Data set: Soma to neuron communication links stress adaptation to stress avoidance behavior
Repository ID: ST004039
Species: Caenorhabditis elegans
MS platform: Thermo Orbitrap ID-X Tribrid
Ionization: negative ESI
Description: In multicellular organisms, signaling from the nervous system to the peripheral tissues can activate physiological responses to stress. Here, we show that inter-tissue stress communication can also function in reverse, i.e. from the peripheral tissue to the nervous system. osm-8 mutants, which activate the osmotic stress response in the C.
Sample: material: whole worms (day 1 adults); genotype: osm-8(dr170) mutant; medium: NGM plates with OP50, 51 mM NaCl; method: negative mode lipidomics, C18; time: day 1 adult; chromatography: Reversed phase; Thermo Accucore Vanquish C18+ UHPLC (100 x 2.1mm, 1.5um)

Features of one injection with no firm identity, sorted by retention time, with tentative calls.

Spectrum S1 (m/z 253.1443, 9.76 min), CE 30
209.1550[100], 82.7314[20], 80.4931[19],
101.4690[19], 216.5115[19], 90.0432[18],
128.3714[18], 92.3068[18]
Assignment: C14H21O4-; most likely C14H22O4 as [M-H]-. No structure assigned. The spectrum may be mixed.

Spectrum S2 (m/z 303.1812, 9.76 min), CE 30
59.0139[100] C2H3O2-, 87.0089[72] C3H3O3-, 73.0296[23] C3H5O2-
Assignment: Ion formula probably C15H27O6-. (p = 0.71) The spectrum may be mixed.

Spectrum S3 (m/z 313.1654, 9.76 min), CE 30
59.0139[100] C2H3O2-, 87.0085[27] C3H3O3-, 313.1671[27] C16H25O6- precursor,
212.8354[21], 73.0078[20]
Assignment: Ion formula probably C16H25O6-. (p = 0.83) The spectrum may be mixed.

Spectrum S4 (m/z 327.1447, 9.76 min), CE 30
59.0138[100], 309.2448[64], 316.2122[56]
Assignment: Ion formula C16H23O7-; adduct and structure open. This scan alone may not settle the call. The spectrum may be mixed.

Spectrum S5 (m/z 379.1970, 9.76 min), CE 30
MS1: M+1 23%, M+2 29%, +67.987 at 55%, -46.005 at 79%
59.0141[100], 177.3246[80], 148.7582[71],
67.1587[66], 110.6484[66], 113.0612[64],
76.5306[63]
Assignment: Ion formula probably C17H31O9-. Some main peaks are unassigned, so the spectrum may be mixed.

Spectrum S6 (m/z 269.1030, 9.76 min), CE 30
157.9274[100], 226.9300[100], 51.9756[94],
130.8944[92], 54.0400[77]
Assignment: Ion formula probably C13H17O6-. This scan alone may not settle the call. The spectrum may be mixed.

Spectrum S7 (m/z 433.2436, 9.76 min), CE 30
59.0139[100] C2H3O2-, 244.9760[43], 143.3500[21],
92.1005[18], 73.4842[17]
Assignment: Ion formula probably C21H37O9-. This ion alone may not settle the call. (p = 0.87) The spectrum may be mixed.

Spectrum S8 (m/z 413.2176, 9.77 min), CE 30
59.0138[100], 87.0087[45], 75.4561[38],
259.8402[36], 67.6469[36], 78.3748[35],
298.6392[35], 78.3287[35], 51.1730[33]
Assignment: Ion formula probably C21H33O8-. Some main peaks are unassigned, so the spectrum may be mixed. The spectrum may be mixed.
